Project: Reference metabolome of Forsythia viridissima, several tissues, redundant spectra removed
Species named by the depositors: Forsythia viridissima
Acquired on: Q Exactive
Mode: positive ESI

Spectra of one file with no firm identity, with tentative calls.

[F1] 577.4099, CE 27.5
Large [20-100%]:
55.0551 [C4H7+] 67.0551 [C5H7+] 69.0707 [C5H9+] 79.0549 [C6H7+] 81.0343 [C5H5O+] 81.0706 [C6H9+] 91.0548 [C7H7+] 93.0704 [C7H9+] 95.0861 [C7H11+] 105.0703 [C8H9+] 107.0859 [C8H11+] 109.1016 [C8H13+] 119.0859 [C9H11+] 121.1016 [C9H13+] 131.0857 [C10H11+] 133.1012 [C10H13+] 527.3731 [C33H51O5+] 545.3838 [C33H53O6+]
Best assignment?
Ion C34H57O7+, likely [M+H]+ of C34H56O7; structure open.

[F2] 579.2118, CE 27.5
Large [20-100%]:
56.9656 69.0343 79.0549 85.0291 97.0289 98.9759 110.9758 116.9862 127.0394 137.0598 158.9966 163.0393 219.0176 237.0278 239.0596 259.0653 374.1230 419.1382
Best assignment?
Low-mass fragments fit 127.0394 C6H7O3+, 97.0289 C5H5O2+, 85.0291 C4H5O2+, 79.0549 C6H7+.

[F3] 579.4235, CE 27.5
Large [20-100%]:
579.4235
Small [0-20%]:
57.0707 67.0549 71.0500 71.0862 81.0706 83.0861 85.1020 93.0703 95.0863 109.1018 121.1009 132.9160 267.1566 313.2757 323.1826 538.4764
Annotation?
Low-mass fragments fit 109.1018 C8H13+, 93.0703 C7H9+, 83.0861 C6H11+, 71.0862 C5H11+.

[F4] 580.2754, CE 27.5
Large [20-100%]:
60.0453 85.0290 [C4H5O2+] 137.0599 [C8H9O2+] 151.0754 [C9H11O2+] 314.2688 [C18H36NO3+] 332.2797 355.1530 373.1639
Small [0-20%]:
67.0550 [C5H7+] 69.0341 [C4H5O+] 81.0705 [C6H9+] 95.0862 [C7H11+] 109.0287 [C6H5O2+] 127.0389 [C6H7O3+] 278.2480 [C18H32NO+] 337.1421 548.2012 562.3196
What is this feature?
Best ion formula, uncertain: C29H42NO11+.

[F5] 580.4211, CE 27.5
Large [20-100%]:
67.0551 [C5H7+] 81.0706 [C6H9+] 93.0704 [C7H9+] 95.0861 [C7H11+] 107.0860 [C8H11+] 135.1169 [C10H15+] 163.1118 [C11H15O+] 227.1279 [C12H19O4+] 283.1541 [C15H23O5+] 337.2738 [C21H37O3+] 545.3838 [C33H53O6+]
Small [0-20%]:
55.0551 [C4H7+] 69.0707 [C5H9+] 79.0549 [C6H7+] 83.0862 [C6H11+] 91.0548 [C7H7+] 121.1015 [C9H13+] 145.1013 [C11H13+]
Annotation?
Best ion formula, uncertain: C33H58NO7+.

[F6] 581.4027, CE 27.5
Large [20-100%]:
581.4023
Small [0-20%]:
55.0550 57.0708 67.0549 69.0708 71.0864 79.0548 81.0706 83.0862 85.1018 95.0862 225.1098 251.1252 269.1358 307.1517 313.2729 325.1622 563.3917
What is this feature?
Candidate ion formulas, none certain: C31H58NaO8+, score 0.53. The first would be C31H58O8 as [M+Na]+. Assuming C31H58NaO8+: assigned ions: 563.3917 C31H56NaO7+, 325.1622 C15H26NaO6+, 307.1517 C15H24NaO5+, 269.1358 C12H22NaO5+, 251.1252 C12H20NaO4+, 225.1098 C10H18NaO4+, 95.0862 C7H11+, 85.1018 C6H13+, 83.0862 C6H11+, 81.0706 C6H9+, 79.0548 C6H7+, 71.0864 C5H11+, 69.0708 C5H9+, 67.0549 C5H7+, 57.0708 C4H9+, 55.0550 C4H7+.

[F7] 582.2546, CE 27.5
Large [20-100%]:
137.0598 [C8H9O2+] 207.1017 [C12H15O3+] 385.1646 [C22H25O6+] 403.1751 [C22H27O7+]
Small [0-20%]:
85.0291 [C4H5O2+] 122.0365 151.0754 [C9H11O2+] 161.0600 166.0627 175.0757 [C11H11O2+] 176.0833 [C11H12O2+•] 177.0546 [C10H9O3+] 179.0703 [C10H11O3+] 181.0860 [C10H13O3+] 267.1231 [C14H19O5+] 335.1272 353.1382 367.1538
Which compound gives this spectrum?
Tentatively Traxillaside, COc1cc(CC2C(=O)OCC2Cc2cc(OC)c(OC)c(OC)c2)ccc1OC1OC(CO)C(O)C(O)C1O or a related isomer (C28H36O12, [M+NH4]+). Likely class: Lignan glycosides.
Chance of each structure for C28H36O12 [M+NH4]+: Traxillaside, COc1cc(CC2C(=O)OCC2Cc2cc(OC)c(OC)c(OC)c2)ccc1OC1OC(CO)C(O)C(O)C1O (0.67) | COc1ccc(CC2C(=O)OCC2Cc2cc(OC)c(OC)c(OC)c2)cc1OC1OC(CO)C(O)C(O)C1O (in silico) (0.03) | not listed (0.30)

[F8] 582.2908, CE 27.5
Large [20-100%]:
95.0861 [C7H11+] 175.1118 [C12H15O+] 199.1118 [C14H15O+] 239.1432 [C17H19O+] 241.1587 [C17H21O+] 271.2056 [C19H27O+] 281.1901 [C20H25O+] 299.2006 [C20H27O2+]
Small [0-20%]:
133.0651 [C9H9O+] 145.0648 [C10H9O+] 151.0751 [C9H11O2+] 157.0648 [C11H9O+] 183.0806 [C13H11O+] 187.1118 [C13H15O+] 197.0964 [C14H13O+] 201.1272 [C14H17O+] 285.1122 [C17H17O4+] 521.2174
What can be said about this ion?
Best ion formula, uncertain: C29H44NO11+.

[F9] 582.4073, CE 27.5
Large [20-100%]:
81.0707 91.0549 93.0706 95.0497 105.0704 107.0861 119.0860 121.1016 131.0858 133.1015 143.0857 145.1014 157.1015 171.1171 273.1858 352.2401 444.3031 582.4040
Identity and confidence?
Low-mass fragments fit 171.1171 C13H15+, 157.1015 C12H13+, 145.1014 C11H13+, 143.0857 C11H11+, 133.1015 C10H13+, 131.0858 C10H11+, 121.1016 C9H13+, 119.0860 C9H11+, 107.0861 C8H11+, 105.0704 C8H9+, 95.0497 C6H7O+, 93.0706 C7H9+, 91.0549 C7H7+.

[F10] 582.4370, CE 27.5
Large [20-100%]:
67.0551 [C5H7+] 69.0707 [C5H9+] 81.0342 [C5H5O+] 81.0706 [C6H9+] 83.0862 [C6H11+] 95.0861 [C7H11+] 193.1225 [C12H17O2+] 211.1330 [C12H19O3+] 285.1700 [C15H25O5+] 337.2737 [C21H37O3+] 547.3991 [C33H55O6+]
Small [0-20%]:
55.0551 [C4H7+] 79.0549 [C6H7+] 85.0290 [C4H5O2+] 91.0549 [C7H7+] 93.0705 [C7H9+] 95.0496 [C6H7O+] 105.0704 [C8H9+]
What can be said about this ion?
Best ion formula, uncertain: C33H60NO7+.

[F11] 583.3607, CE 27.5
Large [20-100%]:
249.1100 [C12H18NaO4+] 583.3593 [C33H52NaO7+ (precursor)]
Small [0-20%]:
55.0550 [C4H7+] 67.0551 [C5H7+] 69.0707 [C5H9+] 79.0548 [C6H7+] 81.0707 [C6H9+] 91.0547 [C7H7+] 93.0706 [C7H9+] 95.0861 [C7H11+] 105.0701 [C8H9+] 107.0858 [C8H11+] 109.1017 [C8H13+] 119.0859 [C9H11+] 121.1014 [C9H13+] 131.0853 [C10H11+] 133.1013 [C10H13+] 305.1358 [C15H22NaO5+]
Identity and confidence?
Ion C33H52NaO7+, likely [M+Na]+ of C33H52O7; structure open.

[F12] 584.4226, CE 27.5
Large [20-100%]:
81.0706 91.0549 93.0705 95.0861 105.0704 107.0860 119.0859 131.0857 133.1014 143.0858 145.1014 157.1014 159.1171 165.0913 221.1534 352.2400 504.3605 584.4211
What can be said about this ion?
Low-mass fragments fit 159.1171 C12H15+, 157.1014 C12H13+, 145.1014 C11H13+, 143.0858 C11H11+, 133.1014 C10H13+, 131.0857 C10H11+, 119.0859 C9H11+, 107.0860 C8H11+, 105.0704 C8H9+, 95.0861 C7H11+, 93.0705 C7H9+, 91.0549 C7H7+. Candidate ion formulas, none certain: C36H59NO3P+, score 0.09.

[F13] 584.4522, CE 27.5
Large [20-100%]:
67.0551 [C5H7+] 81.0706 [C6H9+] 91.0549 [C7H7+] 93.0706 [C7H9+] 95.0861 [C7H11+] 109.1016 [C8H13+] 119.0859 [C9H11+] 287.1855 [C15H27O5+] 337.2741 [C21H37O3+] 491.3735 [C30H51O5+] 549.4150 [C33H57O6+]
Small [0-20%]:
55.0551 [C4H7+] 69.0707 [C5H9+] 71.0499 [C4H7O+] 79.0550 [C6H7+] 89.0605 105.0703 [C8H9+] 107.0859 [C8H11+]
What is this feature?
Ion C33H62NO7+, likely [M+NH4]+ of C33H58O7; structure open.

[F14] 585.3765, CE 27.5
Large [20-100%]:
249.1098 [C12H18NaO4+] 585.3759 [C33H54NaO7+ (precursor)]
Small [0-20%]:
55.0552 [C4H7+] 67.0551 [C5H7+] 69.0708 [C5H9+] 79.0551 [C6H7+] 81.0706 [C6H9+] 83.0861 [C6H11+] 91.0548 [C7H7+] 93.0705 [C7H9+] 95.0862 [C7H11+] 105.0706 [C8H9+] 107.0862 [C8H11+] 109.1018 [C8H13+] 119.0860 [C9H11+] 135.1171 [C10H15+] 305.1367 [C15H22NaO5+] 506.3950
What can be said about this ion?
Ion C33H54NaO7+, likely [M+Na]+ of C33H54O7; structure open.

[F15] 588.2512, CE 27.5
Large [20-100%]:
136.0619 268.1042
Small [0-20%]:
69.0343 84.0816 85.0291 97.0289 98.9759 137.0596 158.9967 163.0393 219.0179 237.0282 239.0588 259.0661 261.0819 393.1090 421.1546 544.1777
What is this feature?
Low-mass fragments fit 136.0619 C5H6N5+, 85.0291 C4H5O2+.

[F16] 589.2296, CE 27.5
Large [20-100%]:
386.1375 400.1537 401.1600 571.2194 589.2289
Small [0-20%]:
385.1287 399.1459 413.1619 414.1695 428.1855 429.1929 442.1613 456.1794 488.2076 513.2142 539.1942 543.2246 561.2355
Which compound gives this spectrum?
Neutral losses: H2O to 571.2194, CO to 561.2355, CH2O2 to 543.2246. Candidate ion formulas, none certain: C31H33N4O8+, score 0.53. The first would be C31H32N4O8 as [M+H]+. Assuming C31H33N4O8+: assigned ions: 571.2194 C31H31N4O7+, 561.2355 C30H33N4O7+, 543.2246 C30H31N4O6+, 539.1942 C30H27N4O6+, 513.2142 C29H29N4O5+, 488.2076 C29H30NO6+, 442.1613 C22H24N3O7+, 413.1619 C24H21N4O3+, 401.1600 C22H25O7+, 385.1287 C21H21O7+.

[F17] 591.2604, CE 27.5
Large [20-100%]:
591.2604 [C35H35N4O5+ (precursor)]
Small [0-20%]:
415.1928 [C28H23N4+] 429.2093 [C29H25N4+] 430.2170 [C31H28NO+] 443.2246 [C30H27N4+] 444.2359 445.2420 [C32H31NO+•] 459.2121 459.2570 [C33H33NO+•] 472.2256 473.2360 474.2462 485.2350 487.2497 489.2282 [C31H29N4O2+] 503.2437 [C32H31N4O2+] 531.2391 [C33H31N4O3+] 532.2466 [C33H32N4O3+•]
Identity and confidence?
Best ion formula, uncertain: C35H35N4O5+.
Chance of each structure for C35H34N4O5 [M+H]+: C=CC1=C(C)C2=NC1=CC1=NC(=Cc3[nH]c(c(=C(O)CC(=O)OC)c3C)=CC3=NC(=C2)C(C)=C3CCC(=O)O)C(C=C)=C1C (0.07) | C=Cc1c(C)c2cc3nc(c4c5nc(cc6[nH]c(cc1[nH]2)c(C)c6CC)C(C)=C5C(=O)OC(=O)C4)C1(CC1CC(=O)O)C3C (0.05) | not listed (0.88)

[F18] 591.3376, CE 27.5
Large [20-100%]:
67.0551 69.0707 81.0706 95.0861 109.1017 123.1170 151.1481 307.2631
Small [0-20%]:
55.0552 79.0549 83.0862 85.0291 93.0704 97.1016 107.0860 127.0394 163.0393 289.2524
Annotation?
Candidate ion formulas, none certain: C29H51O12+, score 0.72. The first would be C29H50O12 as [M+H]+. Assuming C29H51O12+: fragments: 307.2631 C20H35O2+, 289.2524 C20H33O+, 163.0393 C9H7O3+, 151.1481 C11H19+, 127.0394 C6H7O3+, 123.1170 C9H15+, 109.1017 C8H13+, 107.0860 C8H11+, 97.1016 C7H13+, 95.0861 C7H11+, 93.0704 C7H9+, 85.0291 C4H5O2+, 83.0862 C6H11+, 81.0706 C6H9+, 79.0549 C6H7+, 69.0707 C5H9+, 67.0551 C5H7+, 55.0552 C4H7+.

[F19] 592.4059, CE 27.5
Large [20-100%]:
93.0706 [C7H9+] 95.0861 [C7H11+] 122.0968 [C8H12N+] 123.0807 [C8H11O+] 128.1072 [C7H14NO+] 140.1071 [C8H14NO+] 412.3419 [C24H46NO4+]
Small [0-20%]:
67.0550 [C5H7+] 79.0549 [C6H7+] 81.0705 [C6H9+] 91.0547 [C7H7+] 94.0658 [C6H8N+] 105.0705 [C8H9+] 110.0969 [C7H12N+] 111.0809 [C7H11O+] 141.0912 [C8H13O2+] 382.3315 [C23H44NO3+] 394.3322 [C24H44NO3+]
Which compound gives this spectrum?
Probably HexCer 24:1;O4, C30H57NO10, as [M+H]+.

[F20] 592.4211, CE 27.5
Large [20-100%]:
67.0551 [C5H7+] 79.0549 [C6H7+] 81.0705 [C6H9+] 91.0550 [C7H7+] 93.0705 [C7H9+] 95.0862 [C7H11+] 105.0703 [C8H9+] 107.0860 [C8H11+] 135.1170 [C10H15+] 179.1432 [C12H19O+] 277.2179 281.1747 [C16H25O4+] 557.3846 [C34H53O6+]
Small [0-20%]:
71.0862 [C5H11+] 119.0856 [C9H11+] 121.1012 [C9H13+] 351.2535 [C21H35O4+] 532.2389
What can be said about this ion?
Best ion formula, uncertain: C34H58NO7+.

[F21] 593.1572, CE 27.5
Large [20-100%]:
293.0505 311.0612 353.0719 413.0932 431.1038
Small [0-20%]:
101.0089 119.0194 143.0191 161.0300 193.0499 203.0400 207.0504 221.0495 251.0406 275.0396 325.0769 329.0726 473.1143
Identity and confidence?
Neutral losses: C6H10O5 to 431.1038, C6H12O6 to 413.0932.

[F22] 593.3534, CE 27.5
Large [20-100%]:
67.0551 [C5H7+] 69.0707 [C5H9+] 81.0706 [C6H9+] 85.0291 [C4H5O2+] 93.0705 [C7H9+] 95.0861 [C7H11+] 107.0860 [C8H11+] 109.1016 [C8H13+] 123.1172 [C9H15+] 149.1326 [C11H17+] 291.2682 [C20H35O+] 309.2787 [C20H37O2+]
Small [0-20%]:
121.1015 [C9H13+] 127.0392 [C6H7O3+] 135.1169 [C10H15+] 137.1325 [C10H17+] 163.0394 [C9H7O3+] 163.1482 [C12H19+]
What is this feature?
Ion C29H53O12+, likely [M+H]+ of C29H52O12; structure open.

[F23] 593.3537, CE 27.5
Large [20-100%]:
55.0551 [C4H7+] 67.0551 [C5H7+] 69.0707 [C5H9+] 81.0707 [C6H9+] 83.0863 [C6H11+] 85.0291 [C4H5O2+] 93.0705 [C7H9+] 95.0862 [C7H11+] 107.0862 [C8H11+] 109.1017 [C8H13+] 123.1173 [C9H15+] 149.1328 [C11H17+] 163.0392 [C9H7O3+] 279.2688 [C19H35O+] 309.2791 [C20H37O2+] 327.2895 [C20H39O3+]
Small [0-20%]:
164.0424 291.2690 [C20H35O+]
What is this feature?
Ion C29H53O12+, likely [M+H]+ of C29H52O12; structure open.

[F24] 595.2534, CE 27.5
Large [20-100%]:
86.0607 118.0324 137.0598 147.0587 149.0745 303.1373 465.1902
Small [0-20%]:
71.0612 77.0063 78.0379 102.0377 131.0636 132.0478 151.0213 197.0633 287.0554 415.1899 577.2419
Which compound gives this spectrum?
Neutral losses: C6H12O6 to 415.1899. Low-mass fragments fit 86.0607 C4H8NO+.

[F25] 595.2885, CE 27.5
Large [20-100%]:
67.0551 [C5H7+] 81.0706 [C6H9+] 95.0862 [C7H11+] 335.2582 [C21H35O3+]
Small [0-20%]:
55.0552 [C4H7+] 57.0344 [C3H5O+] 69.0708 [C5H9+] 79.0550 [C6H7+] 81.0342 [C5H5O+] 91.0548 [C7H7+] 93.0705 [C7H9+] 98.9847 [H4O4P+] 105.0704 [C8H9+] 107.0859 [C8H11+] 109.1014 [C8H13+] 121.1014 [C9H13+] 135.1174 [C10H15+] 287.0558 [C15H11O6+]
Best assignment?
Probably LPI 18:3, C27H47O12P, as [M+H]+.
